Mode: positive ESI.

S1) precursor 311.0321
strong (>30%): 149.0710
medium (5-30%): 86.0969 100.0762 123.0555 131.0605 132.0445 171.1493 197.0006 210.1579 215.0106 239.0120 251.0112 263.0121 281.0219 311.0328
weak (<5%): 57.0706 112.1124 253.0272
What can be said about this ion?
Precursor loses CH2O to 281.0219, C2H4O2 to 251.0112. Fragments with one fitting formula: 149.0710 C8H9N2O+, 131.0605 C8H7N2+, 123.0555 C6H7N2O+, 100.0762 C5H10NO+, 86.0969 C5H12N+. tR 144 s.

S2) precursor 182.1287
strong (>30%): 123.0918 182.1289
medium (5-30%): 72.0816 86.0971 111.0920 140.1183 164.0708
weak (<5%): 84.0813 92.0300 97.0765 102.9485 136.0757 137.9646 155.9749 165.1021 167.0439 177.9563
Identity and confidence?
C9H16N3O+; most likely C9H15N3O as [M+H]+. No structure assigned. tR 144 s.
Peaks: 72.0816 C4H10N+ loss of C5H6N2O | 86.0971 C5H12N+ loss of C4H4N2O | 97.0765 C5H9N2+ loss of C4H7NO | 111.0920 C6H11N2+ loss of C3H5NO | 123.0918 C7H11N2+ loss of C2H5NO | 140.1183 C7H14N3+ loss of C2H2O | 182.1289 C9H16N3O+ (precursor)

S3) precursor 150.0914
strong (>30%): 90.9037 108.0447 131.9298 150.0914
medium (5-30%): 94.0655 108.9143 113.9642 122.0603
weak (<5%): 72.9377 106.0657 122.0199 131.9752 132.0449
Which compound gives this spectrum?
Ion formula probably C9H12NO+. This spectrum alone may not be enough to confirm it. Much of the strong signal is not assigned to this ion. tR 144 s.

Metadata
Source: Caenorhabditis elegans
MS platform: Q Exactive HF
This injection: method: MS2 acquisition: top5; material: spent medium (exo-metabolome); genotype: wild type (N2)
Dataset: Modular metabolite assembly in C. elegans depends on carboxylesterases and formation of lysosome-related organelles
